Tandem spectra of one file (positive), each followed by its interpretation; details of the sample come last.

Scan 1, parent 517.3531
**intense (> 40 %)** 67.0551 [C5H7+], 69.0707 [C5H9+], 79.0549 [C6H7+], 81.0342 [C5H5O+], 81.0706 [C6H9+], 91.0548 [C7H7+], 93.0705 [C7H9+], 95.0861 [C7H11+], 105.0703 [C8H9+], 107.0859 [C8H11+], 119.0858 [C9H11+], 121.1015 [C9H13+], 131.0858 [C10H11+], 499.3368, 517.3524 [precursor]
**moderate (10–40 %)** 55.0551 [C4H7+], 133.1014 [C10H13+], 145.1012 [C11H13+]
ID: Tentative composition C31H49O6+. Collision energy 27.5.

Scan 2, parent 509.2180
**intense (> 40 %)** 167.0706 [C9H11O3+]
**moderate (10–40 %)** 133.0286 [C8H5O2+], 137.0599 [C8H9O2+]
**faint (≤ 10 %)** 79.0552, 81.0705, 91.0549 [C7H7+], 105.0703, 107.0494 [C7H7O+], 123.0444 [C7H7O2+], 151.0756 [C9H11O2+], 161.0597, 165.0549, 175.0756, 189.0910, 193.0859, 211.0967, 359.1494 [C20H23O6+ (C9H10O2 lost)], 509.2172 [precursor]
ID: Tentative composition C29H33O8+. Collision energy 27.5.

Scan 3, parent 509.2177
**intense (> 40 %)** 167.0705 [C9H11O3+]
**faint (≤ 10 %)** 78.0472, 91.0547, 123.0443 [C7H7O2+], 151.0757, 193.0862, 211.0965
ID: Tentative composition C29H33O8+. Collision energy 27.5.

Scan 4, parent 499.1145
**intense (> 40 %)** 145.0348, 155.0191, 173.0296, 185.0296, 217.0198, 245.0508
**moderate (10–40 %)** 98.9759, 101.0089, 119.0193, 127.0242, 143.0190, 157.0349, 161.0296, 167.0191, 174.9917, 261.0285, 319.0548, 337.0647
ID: Ranked ion formulas (unconfirmed): C22H24N2NaO8S+ 0.26. Collision energy 27.5.

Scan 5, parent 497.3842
**intense (> 40 %)** 67.0551 [C5H7+], 81.0706 [C6H9+], 93.0705 [C7H9+], 95.0862 [C7H11+], 105.0704 [C8H9+], 107.0860 [C8H11+], 109.1018 [C8H13+], 119.0860 [C9H11+], 121.1016 [C9H13+], 133.1013 [C10H13+], 135.1170 [C10H15+], 145.1014 [C11H13+], 159.1172 [C12H15+], 187.1484 [C14H19+], 205.1589 [C14H21O+]
**moderate (10–40 %)** 69.0708 [C5H9+], 79.0550 [C6H7+], 91.0549 [C7H7+]
ID: Tentative composition C29H53O6+. Collision energy 27.5.

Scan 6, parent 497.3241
**intense (> 40 %)** 497.3250 [precursor]
**faint (≤ 10 %)** 67.0550 [C5H7+], 79.0548 [C6H7+], 81.0706 [C6H9+], 91.0549 [C7H7+], 93.0706 [C7H9+], 95.0861 [C7H11+], 105.0703 [C8H9+], 107.0859 [C8H11+], 109.1014 [C8H13+], 119.0860 [C9H11+], 131.0858 [C10H11+], 133.1019 [C10H13+], 145.1018 [C11H13+], 147.1171 [C11H15+], 159.1171 [C12H15+], 187.1485 [C14H19+], 479.3200
ID: Tentative composition C29H46NaO5+. Collision energy 27.5.

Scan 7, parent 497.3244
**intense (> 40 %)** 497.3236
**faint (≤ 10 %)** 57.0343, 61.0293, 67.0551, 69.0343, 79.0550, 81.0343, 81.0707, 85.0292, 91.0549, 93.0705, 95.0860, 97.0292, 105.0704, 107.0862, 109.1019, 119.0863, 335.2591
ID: Small ions: 109.1019 C8H13+, 107.0862 C8H11+, 105.0704 C8H9+, 95.0860 C7H11+, 93.0705 C7H9+, 91.0549 C7H7+. Collision energy 27.5.

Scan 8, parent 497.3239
**intense (> 40 %)** 497.3247 [precursor]
**moderate (10–40 %)** 479.3149 [C29H44NaO4+ (H2O lost)]
**faint (≤ 10 %)** 68.0008, 69.0341 [C4H5O+], 70.0187, 76.0163, 81.0706 [C6H9+], 88.0003, 93.0705 [C7H9+], 105.0706 [C8H9+], 107.0858 [C8H11+], 109.1018 [C8H13+], 119.0859 [C9H11+], 145.1013 [C11H13+], 187.1481 [C14H19+], 221.9530, 289.9393, 432.2860
ID: Tentative composition C29H46NaO5+. Collision energy 27.5.

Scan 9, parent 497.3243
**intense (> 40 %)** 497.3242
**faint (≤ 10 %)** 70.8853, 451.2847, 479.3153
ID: Tentative composition C29H46NaO5+. Collision energy 27.5.

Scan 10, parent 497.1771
**intense (> 40 %)** 69.0708 [C5H9+], 150.0551 [C8H8NO2+], 335.1239 [C16H19N2O6+ (C6H10O5 lost)]
**moderate (10–40 %)** 166.0501 [C8H8NO3+], 218.1178 [C13H16NO2+], 228.1023 [C14H14NO2+], 246.1128 [C14H16NO3+], 317.1134 [C16H17N2O5+ (C6H12O6 lost)]
**faint (≤ 10 %)** 85.0291 [C4H5O2+], 97.0653 [C6H9O+], 122.0605 [C7H8NO+], 174.1281 [C12H16N+], 190.1231 [C12H16NO+], 200.1073 [C13H14NO+], 202.1226 [C13H16NO+], 287.1027 [C15H15N2O4+], 289.1181 [C15H17N2O4+], 299.1026 [C16H15N2O4+ (C6H14O7 lost)]
ID: Ion C22H29N2O11+, likely [M+H]+ of C22H28N2O11; structure open. Collision energy 27.5.

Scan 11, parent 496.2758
**intense (> 40 %)** 81.0706 [C6H9+], 85.0291 [C4H5O2+]
**moderate (10–40 %)** 95.0862 [C7H11+], 97.0290 [C5H5O2+], 127.0393 [C6H7O3+], 137.1327 [C10H17+], 145.0497 [C6H9O4+], 163.0603 [C6H11O5+]
**faint (≤ 10 %)** 57.0708, 61.0292, 67.0551 [C5H7+], 69.0343 [C4H5O+], 69.0707 [C5H9+], 79.0550 [C6H7+], 81.0343, 91.0397, 109.0288, 109.1019
ID: Tentatively Jasminoside N, CC(C)=CCCC(C)=CCOC1OC(COC2OC(CO)C(O)C(O)C2O)C(O)C(O)C1O or a related isomer (C22H38O11, [M+NH4]+). Class: Prenol lipids. Collision energy 27.5.
Chance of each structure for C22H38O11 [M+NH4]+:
0.12 Jasminoside N, CC(C)=CCCC(C)=CCOC1OC(COC2OC(CO)C(O)C(O)C2O)C(O)C(O)C1O
0.09 C=CC(C)(CCC=C(C)C)OC1OC(CO)C(OC2OC(CO)C(O)C(O)C2O)C(O)C1O
0.06 CC(C)=CCCC(C)=CCOC1OC(CO)C(OC2OC(CO)C(O)C(O)C2O)C(O)C1O
0.03 C=CC(C)(CCC=C(C)C)OC1OC(COC2OC(CO)C(O)C(O)C2O)C(O)C(O)C1O (in silico)
0.70 something else

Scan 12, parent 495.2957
**intense (> 40 %)** 79.0550 [C6H7+], 81.0342 [C5H5O+], 81.0706 [C6H9+], 85.0291 [C4H5O2+], 91.0549 [C7H7+], 95.0497 [C6H7O+], 193.1227 [C12H17O2+], 211.1330 [C12H19O3+], 495.2958 [precursor]
**moderate (10–40 %)** 55.0552 [C4H7+], 67.0551 [C5H7+], 83.0863 [C6H11+], 93.0705 [C7H9+], 105.0703 [C8H9+], 119.0859 [C9H11+], 147.1171 [C11H15+], 157.1013 [C12H13+], 175.1121 [C12H15O+]
ID: Tentative composition C27H43O8+. Collision energy 27.5.

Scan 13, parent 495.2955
**intense (> 40 %)** 79.0549 [C6H7+], 81.0342 [C5H5O+], 81.0705 [C6H9+], 85.0291 [C4H5O2+], 91.0548 [C7H7+], 193.1225 [C12H17O2+], 211.1330 [C12H19O3+], 495.2955 [precursor]
**moderate (10–40 %)** 55.0551 [C4H7+], 67.0551 [C5H7+], 83.0498 [C5H7O+], 83.0862 [C6H11+], 93.0704 [C7H9+], 95.0497 [C6H7O+], 105.0704 [C8H9+], 119.0858 [C9H11+], 147.1169 [C11H15+], 175.1120 [C12H15O+]
ID: Tentative composition C27H43O8+. Collision energy 27.5.

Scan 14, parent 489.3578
**intense (> 40 %)** 443.3524 [C29H47O3+ (CH2O2 lost)]
**moderate (10–40 %)** 95.0861 [C7H11+], 107.0860 [C8H11+], 109.1018 [C8H13+], 119.0860 [C9H11+], 121.1016 [C9H13+], 145.1011 [C11H13+], 147.1171 [C11H15+], 187.1483 [C14H19+], 201.1640 [C15H21+], 205.1589 [C14H21O+]
**faint (≤ 10 %)** 81.0706 [C6H9+], 93.0704 [C7H9+], 105.0703 [C8H9+], 131.0856 [C10H11+], 133.1015 [C10H13+], 159.1169 [C12H15+], 347.2584 [C22H35O3+ (C8H14O2 lost)]
ID: Tentatively Asiatic Acid, CC1CCC2(C(=O)O)CCC3(C)C(=CCC4C5(C)CC(O)C(O)C(C)(CO)C5CCC43C)C2C1C or a related isomer (C30H48O5, [M+H]+). Class: Prenol lipids. Collision energy 27.5.
Chance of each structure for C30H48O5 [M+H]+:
0.28 Asiatic Acid, CC1CCC2(C(=O)O)CCC3(C)C(=CCC4C5(C)CC(O)C(O)C(C)(CO)C5CCC43C)C2C1C
0.22 bayogenin, CC1(C)CCC2(C(=O)O)CCC3(C)C(=CCC4C5(C)CC(O)C(O)C(C)(CO)C5CCC43C)C2C1
0.17 euscaphic acid, CC1CCC2(C(=O)O)CCC3(C)C(=CCC4C5(C)CC(O)C(O)C(C)(C)C5CCC43C)C2C1(C)O
0.04 CC1C(O)CC2(C(=O)O)CCC3(C)C(=CCC4C5(C)CC(O)C(O)C(C)(C)C5CCC43C)C2C1C
0.29 something else

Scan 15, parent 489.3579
**intense (> 40 %)** 443.3530 [C29H47O3+ (CH2O2 lost)]
**moderate (10–40 %)** 67.0551 [C5H7+], 81.0705 [C6H9+], 93.0705 [C7H9+], 95.0860 [C7H11+], 105.0703 [C8H9+], 107.0860 [C8H11+], 109.1017 [C8H13+], 119.0861 [C9H11+], 121.1015 [C9H13+], 131.0860 [C10H11+], 133.1013 [C10H13+], 145.1016 [C11H13+], 147.1169 [C11H15+], 187.1483 [C14H19+], 201.1641 [C15H21+], 205.1588 [C14H21O+], 347.2582 [C22H35O3+ (C8H14O2 lost)]
ID: Tentatively Asiatic Acid, CC1CCC2(C(=O)O)CCC3(C)C(=CCC4C5(C)CC(O)C(O)C(C)(CO)C5CCC43C)C2C1C or a related isomer (C30H48O5, [M+H]+). Class: Prenol lipids. Collision energy 27.5.
Chance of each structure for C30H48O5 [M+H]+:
0.27 Asiatic Acid, CC1CCC2(C(=O)O)CCC3(C)C(=CCC4C5(C)CC(O)C(O)C(C)(CO)C5CCC43C)C2C1C
0.22 bayogenin, CC1(C)CCC2(C(=O)O)CCC3(C)C(=CCC4C5(C)CC(O)C(O)C(C)(CO)C5CCC43C)C2C1
0.17 euscaphic acid, CC1CCC2(C(=O)O)CCC3(C)C(=CCC4C5(C)CC(O)C(O)C(C)(C)C5CCC43C)C2C1(C)O
0.04 CC1C(O)CC2(C(=O)O)CCC3(C)C(=CCC4C5(C)CC(O)C(O)C(C)(C)C5CCC43C)C2C1C
0.30 something else

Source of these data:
Study organism: Rosa multiflora
MS platform: Q Exactive
Project: Reference metabolome of Rosa multiflora, several tissues, redundant spectra removed
